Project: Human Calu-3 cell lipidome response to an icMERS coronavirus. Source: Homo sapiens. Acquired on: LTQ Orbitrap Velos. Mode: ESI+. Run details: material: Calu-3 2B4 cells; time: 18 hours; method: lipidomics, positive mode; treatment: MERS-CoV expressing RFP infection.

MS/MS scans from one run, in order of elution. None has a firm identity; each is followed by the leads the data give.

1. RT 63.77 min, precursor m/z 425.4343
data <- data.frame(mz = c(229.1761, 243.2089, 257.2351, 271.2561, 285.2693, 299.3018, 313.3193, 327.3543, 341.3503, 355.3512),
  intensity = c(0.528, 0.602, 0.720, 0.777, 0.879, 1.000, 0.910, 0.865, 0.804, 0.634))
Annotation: Ion formula probably C28H57O2+. Much of the strong signal is not assigned to this ion.

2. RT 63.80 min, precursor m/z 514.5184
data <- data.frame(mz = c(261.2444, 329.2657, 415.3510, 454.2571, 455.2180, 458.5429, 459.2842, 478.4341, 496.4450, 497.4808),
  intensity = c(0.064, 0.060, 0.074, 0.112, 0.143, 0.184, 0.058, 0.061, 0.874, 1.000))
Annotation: Ion formula probably C32H68NO3+. A better scan would help confirm this.

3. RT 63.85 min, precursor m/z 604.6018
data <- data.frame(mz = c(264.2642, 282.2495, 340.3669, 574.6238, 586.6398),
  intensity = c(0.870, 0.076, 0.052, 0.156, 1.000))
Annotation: Ion formula probably C40H78NO2+. Much of the strong signal is not assigned to this ion.

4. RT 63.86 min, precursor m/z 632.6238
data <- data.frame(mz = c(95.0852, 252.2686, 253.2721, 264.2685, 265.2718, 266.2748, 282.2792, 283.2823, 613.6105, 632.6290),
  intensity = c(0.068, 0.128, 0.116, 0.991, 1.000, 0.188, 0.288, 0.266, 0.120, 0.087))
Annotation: Fragments with one fitting formula: 95.0852 C7H11+.

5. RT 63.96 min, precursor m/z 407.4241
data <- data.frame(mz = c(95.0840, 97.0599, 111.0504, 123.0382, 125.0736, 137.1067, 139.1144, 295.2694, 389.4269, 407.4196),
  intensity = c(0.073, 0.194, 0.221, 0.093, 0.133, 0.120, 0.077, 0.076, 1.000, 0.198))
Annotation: Composition C28H55O+; not identified further. A better scan would help confirm this. Much of the strong signal is not assigned to this ion.

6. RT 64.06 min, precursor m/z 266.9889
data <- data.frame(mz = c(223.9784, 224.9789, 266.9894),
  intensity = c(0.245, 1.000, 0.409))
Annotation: Reads as inorganic or metal-containing ion.

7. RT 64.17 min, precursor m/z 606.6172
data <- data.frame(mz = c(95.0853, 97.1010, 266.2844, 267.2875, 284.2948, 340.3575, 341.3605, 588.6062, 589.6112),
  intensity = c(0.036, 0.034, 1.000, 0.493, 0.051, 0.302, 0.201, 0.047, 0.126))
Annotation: Likely formula C40H79NO2 ([M+H]+, ion C40H80NO2+).
Possible structures for C40H79NO2 [M+H]+ (probability): N-[(E,2S,3R)-3-hydroxyoctadec-4-en-2-yl]docosanamide, CCCCCCCCCCCCCC=CC(O)C(C)NC(=O)CCCCCCCCCCCCCCCCCCCCC (30%); none of these (70%)

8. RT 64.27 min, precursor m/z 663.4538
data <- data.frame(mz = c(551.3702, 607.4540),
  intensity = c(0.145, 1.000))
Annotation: Composition C42H64O4P+; not identified further. A better scan would help confirm this. Much of the strong signal is not assigned to this ion.

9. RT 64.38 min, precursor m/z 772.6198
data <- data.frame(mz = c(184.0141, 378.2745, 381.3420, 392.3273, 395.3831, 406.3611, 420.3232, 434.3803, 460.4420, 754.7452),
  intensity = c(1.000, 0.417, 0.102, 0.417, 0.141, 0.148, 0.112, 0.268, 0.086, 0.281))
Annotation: Ion formula probably C44H87NO7P+.

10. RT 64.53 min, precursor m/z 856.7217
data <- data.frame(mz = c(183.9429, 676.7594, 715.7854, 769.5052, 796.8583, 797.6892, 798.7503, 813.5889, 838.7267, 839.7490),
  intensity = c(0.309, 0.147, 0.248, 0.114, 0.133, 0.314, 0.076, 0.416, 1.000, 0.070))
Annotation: Ion formula probably C50H98NO9+. A better scan would help confirm this. Much of the strong signal is not assigned to this ion.

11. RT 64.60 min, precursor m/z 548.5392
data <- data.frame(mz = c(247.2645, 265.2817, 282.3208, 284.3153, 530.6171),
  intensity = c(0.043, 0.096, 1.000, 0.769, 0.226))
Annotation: Composition C36H70NO2+; not identified further. A better scan would help confirm this. Much of the strong signal is not assigned to this ion.

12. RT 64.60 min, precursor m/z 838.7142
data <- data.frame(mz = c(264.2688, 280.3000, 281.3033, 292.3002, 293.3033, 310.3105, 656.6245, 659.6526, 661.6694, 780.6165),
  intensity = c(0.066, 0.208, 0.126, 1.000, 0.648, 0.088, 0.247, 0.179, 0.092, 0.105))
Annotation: Tentatively the lipid HexCer 44:2;O2 (C50H95NO8, [M+H]+).

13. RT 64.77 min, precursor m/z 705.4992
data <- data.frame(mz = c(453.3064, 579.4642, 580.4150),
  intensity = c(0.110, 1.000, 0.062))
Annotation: Ion formula probably C45H70O4P+. A better scan would help confirm this.

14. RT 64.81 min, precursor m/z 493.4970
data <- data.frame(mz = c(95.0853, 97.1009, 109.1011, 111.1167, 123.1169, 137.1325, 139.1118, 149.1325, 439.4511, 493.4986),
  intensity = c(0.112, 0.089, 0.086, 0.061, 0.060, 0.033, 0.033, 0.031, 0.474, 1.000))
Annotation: Ion formula probably C33H65O2+. A better scan would help confirm this.

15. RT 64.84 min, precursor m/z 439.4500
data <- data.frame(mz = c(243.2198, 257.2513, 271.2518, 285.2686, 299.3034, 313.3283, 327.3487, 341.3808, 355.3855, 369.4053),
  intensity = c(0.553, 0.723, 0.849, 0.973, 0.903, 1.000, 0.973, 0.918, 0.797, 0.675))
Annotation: Composition C29H59O2+; not identified further. A better scan would help confirm this. Much of the strong signal is not assigned to this ion.

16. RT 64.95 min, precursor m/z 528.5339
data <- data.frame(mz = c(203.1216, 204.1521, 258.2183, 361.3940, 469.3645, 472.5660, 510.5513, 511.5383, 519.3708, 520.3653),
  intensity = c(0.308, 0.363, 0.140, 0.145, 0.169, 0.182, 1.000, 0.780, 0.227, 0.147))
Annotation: Ion formula probably C33H70NO3+. A better scan would help confirm this. Much of the strong signal is not assigned to this ion.

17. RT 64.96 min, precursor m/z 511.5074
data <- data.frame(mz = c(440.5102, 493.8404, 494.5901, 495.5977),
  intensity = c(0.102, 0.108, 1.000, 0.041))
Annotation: Composition C33H67O3+; not identified further. A better scan would help confirm this.

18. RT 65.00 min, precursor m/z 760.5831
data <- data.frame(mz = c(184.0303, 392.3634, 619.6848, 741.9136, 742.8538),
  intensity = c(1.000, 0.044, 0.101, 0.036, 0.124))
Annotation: Ion formula probably C42H83NO8P+. A better scan would help confirm this.

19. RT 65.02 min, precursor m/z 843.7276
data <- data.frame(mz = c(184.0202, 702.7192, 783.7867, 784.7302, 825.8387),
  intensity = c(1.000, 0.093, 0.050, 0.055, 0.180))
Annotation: Ion formula probably C49H100N2O6P+. A better scan would help confirm this.

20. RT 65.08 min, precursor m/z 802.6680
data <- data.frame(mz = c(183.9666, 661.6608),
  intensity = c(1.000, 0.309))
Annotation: Ion formula probably C46H93NO7P+. This ion alone may not settle the call. Much of the strong signal is not assigned to this ion.

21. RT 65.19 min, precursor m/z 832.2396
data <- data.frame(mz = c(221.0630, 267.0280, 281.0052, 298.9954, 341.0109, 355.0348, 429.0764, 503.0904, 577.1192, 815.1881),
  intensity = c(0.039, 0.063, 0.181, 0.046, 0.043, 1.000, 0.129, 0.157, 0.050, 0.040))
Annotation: Reads as siloxane background ion. A better scan would help confirm this.

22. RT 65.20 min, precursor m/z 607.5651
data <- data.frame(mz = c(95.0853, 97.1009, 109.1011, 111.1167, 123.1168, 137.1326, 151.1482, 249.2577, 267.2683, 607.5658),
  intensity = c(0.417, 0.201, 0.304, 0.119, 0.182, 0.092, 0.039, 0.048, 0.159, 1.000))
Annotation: Composition C39H75O4+; not identified further. Likely class: Glycerolipids.

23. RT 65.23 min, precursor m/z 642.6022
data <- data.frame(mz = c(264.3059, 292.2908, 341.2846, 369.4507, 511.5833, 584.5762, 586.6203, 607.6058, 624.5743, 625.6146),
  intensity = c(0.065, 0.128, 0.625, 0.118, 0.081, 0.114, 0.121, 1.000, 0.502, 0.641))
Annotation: Ion formula probably C39H80NO5+.

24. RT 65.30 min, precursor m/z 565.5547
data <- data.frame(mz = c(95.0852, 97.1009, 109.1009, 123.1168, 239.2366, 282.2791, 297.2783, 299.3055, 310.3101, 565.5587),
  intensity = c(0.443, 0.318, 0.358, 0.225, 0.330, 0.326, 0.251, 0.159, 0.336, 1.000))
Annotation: Fragments with one fitting formula: 123.1168 C9H15+, 109.1009 C8H13+, 97.1009 C7H13+, 95.0852 C7H11+.

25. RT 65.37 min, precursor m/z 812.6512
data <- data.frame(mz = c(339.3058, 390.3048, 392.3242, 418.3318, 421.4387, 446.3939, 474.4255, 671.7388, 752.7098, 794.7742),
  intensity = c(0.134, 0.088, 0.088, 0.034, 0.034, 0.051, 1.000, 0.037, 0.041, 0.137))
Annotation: Ion formula probably C47H91NO7P+.

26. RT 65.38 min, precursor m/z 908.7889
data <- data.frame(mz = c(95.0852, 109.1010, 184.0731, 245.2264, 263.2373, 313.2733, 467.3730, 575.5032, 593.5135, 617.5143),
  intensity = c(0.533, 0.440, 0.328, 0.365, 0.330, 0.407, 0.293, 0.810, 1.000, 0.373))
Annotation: Fragments with one fitting formula: 109.1010 C8H13+, 95.0852 C7H11+.

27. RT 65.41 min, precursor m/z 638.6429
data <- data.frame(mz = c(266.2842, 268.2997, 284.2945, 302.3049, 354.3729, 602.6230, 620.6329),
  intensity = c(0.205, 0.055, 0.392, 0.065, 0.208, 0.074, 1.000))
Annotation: Neutral losses: H2O to 620.6329. Likely the lipid Cer 41:0;O2 (C41H83NO3, [M+H]+).

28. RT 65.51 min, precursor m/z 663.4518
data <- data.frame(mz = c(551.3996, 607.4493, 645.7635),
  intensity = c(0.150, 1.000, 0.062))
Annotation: Composition C42H64O4P+; not identified further. A better scan would help confirm this. Much of the strong signal is not assigned to this ion.

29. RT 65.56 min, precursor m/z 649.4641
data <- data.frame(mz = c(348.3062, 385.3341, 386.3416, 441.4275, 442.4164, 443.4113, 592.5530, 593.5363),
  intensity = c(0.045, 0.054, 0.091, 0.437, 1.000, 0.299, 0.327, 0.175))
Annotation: Ion formula probably C42H64O3P+. What was isolated is the M+2 isotope of that ion.

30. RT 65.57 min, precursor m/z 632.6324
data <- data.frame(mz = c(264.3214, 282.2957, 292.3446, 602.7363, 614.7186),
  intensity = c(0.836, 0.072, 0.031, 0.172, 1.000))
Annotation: Ion formula probably C42H82NO2+. A better scan would help confirm this. Much of the strong signal is not assigned to this ion.
